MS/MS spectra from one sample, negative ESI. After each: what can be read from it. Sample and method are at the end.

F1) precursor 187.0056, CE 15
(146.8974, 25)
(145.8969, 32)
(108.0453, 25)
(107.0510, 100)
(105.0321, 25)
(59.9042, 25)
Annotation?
Ion formula C7H7O4S-; adduct and structure open. This scan alone may not settle the call. Much of the strong signal is not assigned to this ion. Retention 14.9 min.

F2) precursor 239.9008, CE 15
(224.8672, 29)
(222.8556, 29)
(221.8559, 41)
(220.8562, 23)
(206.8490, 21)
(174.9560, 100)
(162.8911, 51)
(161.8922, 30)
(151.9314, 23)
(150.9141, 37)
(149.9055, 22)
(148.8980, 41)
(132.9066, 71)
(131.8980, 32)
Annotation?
Likely inorganic or metal-containing ion. Confidence 0.80. Retention 15.0 min.

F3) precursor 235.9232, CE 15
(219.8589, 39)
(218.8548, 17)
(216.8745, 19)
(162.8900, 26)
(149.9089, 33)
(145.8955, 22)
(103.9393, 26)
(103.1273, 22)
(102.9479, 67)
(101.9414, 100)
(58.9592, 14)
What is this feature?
Likely inorganic or metal-containing ion. This scan alone may not settle the call. Confidence 0.78. Retention 14.7 min.

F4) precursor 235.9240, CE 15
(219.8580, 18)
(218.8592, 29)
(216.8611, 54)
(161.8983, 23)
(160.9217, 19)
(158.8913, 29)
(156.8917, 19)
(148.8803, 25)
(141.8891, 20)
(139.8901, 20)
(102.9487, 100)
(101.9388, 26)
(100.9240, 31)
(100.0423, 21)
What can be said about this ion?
Likely inorganic or metal-containing ion. This scan alone may not settle the call. Confidence 0.78. Retention 14.9 min.

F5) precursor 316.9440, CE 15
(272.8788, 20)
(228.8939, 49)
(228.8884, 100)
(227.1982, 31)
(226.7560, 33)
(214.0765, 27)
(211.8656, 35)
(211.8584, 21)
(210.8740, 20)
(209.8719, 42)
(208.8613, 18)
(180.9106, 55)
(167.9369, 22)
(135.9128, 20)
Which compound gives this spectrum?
Likely inorganic or metal-containing ion. This scan alone may not settle the call. Confidence 0.76. Retention 14.7 min.

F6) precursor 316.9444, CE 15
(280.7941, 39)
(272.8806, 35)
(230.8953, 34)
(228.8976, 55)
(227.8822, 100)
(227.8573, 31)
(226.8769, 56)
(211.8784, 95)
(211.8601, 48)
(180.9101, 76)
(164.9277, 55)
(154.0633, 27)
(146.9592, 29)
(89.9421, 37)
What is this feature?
Likely inorganic or metal-containing ion. This scan alone may not settle the call. Confidence 0.75. Retention 14.9 min.

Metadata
Instrument: Waters SYNAPT G2-S
